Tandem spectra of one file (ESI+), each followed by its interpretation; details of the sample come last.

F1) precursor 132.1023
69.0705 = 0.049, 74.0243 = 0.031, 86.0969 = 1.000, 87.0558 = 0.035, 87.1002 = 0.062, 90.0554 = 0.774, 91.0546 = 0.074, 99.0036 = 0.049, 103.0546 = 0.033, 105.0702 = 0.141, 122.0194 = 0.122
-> Tentatively Leucine, CC(C)CC(N)C(=O)O or a related isomer (C6H13NO2, [M+H]+). Estimated probability 0.63. RT 2.2 min.
Peak assignments: 69.0705: C5H9+ loss of CH5NO2; 86.0969: C5H12N+ loss of CH2O2; 90.0554: C3H8NO2+ loss of C3H6
Structure candidates for C6H13NO2 [M+H]+, most likely first: Leucine, CC(C)CC(N)C(=O)O (0.63); Isoleucine, CCC(C)C(N)C(=O)O (0.05); something else (0.32)

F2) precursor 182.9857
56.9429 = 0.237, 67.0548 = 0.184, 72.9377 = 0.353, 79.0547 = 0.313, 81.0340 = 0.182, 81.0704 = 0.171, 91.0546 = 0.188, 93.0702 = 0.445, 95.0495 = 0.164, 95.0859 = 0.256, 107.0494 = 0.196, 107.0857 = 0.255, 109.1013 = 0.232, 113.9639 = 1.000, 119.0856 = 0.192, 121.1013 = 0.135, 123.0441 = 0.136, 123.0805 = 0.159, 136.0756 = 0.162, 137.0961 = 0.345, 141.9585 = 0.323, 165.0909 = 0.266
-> Likely iron adduct ion: FeC5H7N2O2+. A better scan would help confirm this. Estimated probability 0.90. RT 2.2 min.

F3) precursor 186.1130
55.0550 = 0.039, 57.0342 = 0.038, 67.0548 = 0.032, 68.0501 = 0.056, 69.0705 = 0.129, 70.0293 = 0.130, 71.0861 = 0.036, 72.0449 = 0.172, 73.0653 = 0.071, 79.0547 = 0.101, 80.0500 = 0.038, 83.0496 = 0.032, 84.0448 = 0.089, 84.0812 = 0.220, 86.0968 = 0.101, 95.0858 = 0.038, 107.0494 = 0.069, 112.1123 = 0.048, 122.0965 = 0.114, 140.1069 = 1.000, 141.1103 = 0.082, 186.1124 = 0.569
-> Likely formula C9H15NO3 ([M+H]+, ion C9H16NO3+). Estimated probability 0.86. RT 2.2 min.
Peak assignments: 68.0501: C4H6N+; 69.0705: C5H9+; 70.0293: C3H4NO+; 72.0449: C3H6NO+; 73.0653: C4H9O+; 79.0547: C6H7+; 84.0448: C4H6NO+; 84.0812: C5H10N+; 86.0968: C5H12N+; 107.0494: C7H7O+ loss of C2H9NO2; 112.1123: C7H14N+ loss of C2H2O3; 122.0965: C8H12N+ loss of CH2O2 + H2O; 140.1069: C8H14NO+ loss of CH2O2; 186.1124: C9H16NO3+ precursor

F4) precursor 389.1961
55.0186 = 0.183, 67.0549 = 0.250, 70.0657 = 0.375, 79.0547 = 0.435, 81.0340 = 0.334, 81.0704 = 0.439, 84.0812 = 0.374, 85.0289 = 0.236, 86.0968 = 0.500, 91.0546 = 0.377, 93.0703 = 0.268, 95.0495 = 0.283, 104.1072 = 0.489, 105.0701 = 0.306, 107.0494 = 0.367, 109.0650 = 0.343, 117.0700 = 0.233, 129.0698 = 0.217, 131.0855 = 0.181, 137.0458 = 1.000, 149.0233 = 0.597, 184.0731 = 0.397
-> Small ions: 131.0855 C10H11+, 129.0698 C10H9+, 117.0700 C9H9+, 109.0650 C7H9O+, 107.0494 C7H7O+, 105.0701 C8H9+, 104.1072 C5H14NO+, 95.0495 C6H7O+, 93.0703 C7H9+, 91.0546 C7H7+, 86.0968 C5H12N+, 85.0289 C4H5O2+, 84.0812 C5H10N+, 81.0704 C6H9+, 81.0340 C5H5O+, 79.0547 C6H7+, 70.0657 C4H8N+, 67.0549 C5H7+, 55.0186 C3H3O+. Commonly read as 104.1072 (choline), 91.0546 (benzyl or tropylium), 84.0812 (lysine or pipecolate immonium), though other structures fit. Formula: undetermined. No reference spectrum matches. RT 2.2 min.

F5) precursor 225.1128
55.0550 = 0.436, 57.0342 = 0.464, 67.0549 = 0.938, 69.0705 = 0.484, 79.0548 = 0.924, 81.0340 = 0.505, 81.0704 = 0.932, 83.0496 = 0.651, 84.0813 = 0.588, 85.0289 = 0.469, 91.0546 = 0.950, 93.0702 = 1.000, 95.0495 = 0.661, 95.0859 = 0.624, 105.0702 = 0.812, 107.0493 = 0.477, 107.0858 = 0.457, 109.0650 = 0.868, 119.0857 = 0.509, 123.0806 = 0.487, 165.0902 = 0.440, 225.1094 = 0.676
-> Precursor loses C5H8O4 to 93.0702, C6H10O4 to 79.0548. Small ions: 119.0857 C9H11+, 109.0650 C7H9O+, 107.0858 C8H11+, 107.0493 C7H7O+, 105.0702 C8H9+, 95.0859 C7H11+, 95.0495 C6H7O+, 93.0702 C7H9+, 91.0546 C7H7+, 85.0289 C4H5O2+, 84.0813 C5H10N+, 83.0496 C5H7O+, 81.0704 C6H9+, 81.0340 C5H5O+, 79.0548 C6H7+, 69.0705 C5H9+, 67.0549 C5H7+, 57.0342 C3H5O+, 55.0550 C4H7+. Commonly read as 91.0546 (benzyl or tropylium), 84.0813 (lysine or pipecolate immonium), though other structures fit. Ranked ion formulas (unconfirmed): C13H13N4+ (58% of fragment height). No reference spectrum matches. RT 2.3 min.

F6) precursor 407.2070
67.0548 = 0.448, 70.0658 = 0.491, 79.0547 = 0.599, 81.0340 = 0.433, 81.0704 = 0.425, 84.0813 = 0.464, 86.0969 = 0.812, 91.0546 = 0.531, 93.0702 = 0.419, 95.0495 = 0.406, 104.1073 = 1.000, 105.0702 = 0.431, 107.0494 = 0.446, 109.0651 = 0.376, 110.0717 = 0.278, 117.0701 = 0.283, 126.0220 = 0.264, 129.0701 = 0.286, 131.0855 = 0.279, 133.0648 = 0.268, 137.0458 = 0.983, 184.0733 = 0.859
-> Small ions: 131.0855 C10H11+, 129.0701 C10H9+, 117.0701 C9H9+, 110.0717 C5H8N3+, 109.0651 C7H9O+, 107.0494 C7H7O+, 105.0702 C8H9+, 104.1073 C5H14NO+, 95.0495 C6H7O+, 93.0702 C7H9+, 91.0546 C7H7+, 86.0969 C5H12N+, 84.0813 C5H10N+, 81.0704 C6H9+, 81.0340 C5H5O+, 79.0547 C6H7+, 70.0658 C4H8N+, 67.0548 C5H7+. Commonly read as 110.0717 (histidine immonium), 104.1073 (choline), 91.0546 (benzyl or tropylium), though other structures fit. Formula: undetermined. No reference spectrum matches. RT 2.3 min.

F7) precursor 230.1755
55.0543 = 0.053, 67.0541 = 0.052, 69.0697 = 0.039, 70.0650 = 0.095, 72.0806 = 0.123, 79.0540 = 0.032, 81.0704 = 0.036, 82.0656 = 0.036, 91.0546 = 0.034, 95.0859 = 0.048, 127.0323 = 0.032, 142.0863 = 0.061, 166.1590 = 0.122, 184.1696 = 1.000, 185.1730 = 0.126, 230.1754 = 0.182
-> Likely formula C12H23NO3 ([M+H]+, ion C12H24NO3+). Likely class: Carboxylic acids and derivatives. Estimated probability 0.82. RT 2.3 min.
Peak assignments: 55.0543: C4H7+; 67.0541: C5H7+; 70.0650: C4H8N+; 72.0806: C4H10N+; 95.0859: C7H11+; 142.0863: C7H12NO2+ loss of C5H12O; 166.1590: C11H20N+ loss of CH2O2 + H2O; 184.1696: C11H22NO+ loss of CH2O2; 230.1754: C12H24NO3+ precursor

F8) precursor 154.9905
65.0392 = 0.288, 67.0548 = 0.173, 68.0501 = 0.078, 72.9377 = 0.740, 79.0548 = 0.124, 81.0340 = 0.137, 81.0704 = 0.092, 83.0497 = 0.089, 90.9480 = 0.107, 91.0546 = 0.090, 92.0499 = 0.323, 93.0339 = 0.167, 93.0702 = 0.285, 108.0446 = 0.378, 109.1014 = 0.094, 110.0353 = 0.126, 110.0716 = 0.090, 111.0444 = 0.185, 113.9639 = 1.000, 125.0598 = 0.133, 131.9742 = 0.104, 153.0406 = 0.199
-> Likely iron adduct ion: FeC4H7N2O+. A better scan would help confirm this. Estimated probability 0.91. RT 2.3 min.

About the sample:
Sample origin: Mus musculus
Acquired on: Q Exactive
This injection: method: C8 column, positive mode, Q Exactive; extract: methanol-water (1:1); material: heart slices; latitude and longitude as deposited: 35.19 N, 97.44 W
Study: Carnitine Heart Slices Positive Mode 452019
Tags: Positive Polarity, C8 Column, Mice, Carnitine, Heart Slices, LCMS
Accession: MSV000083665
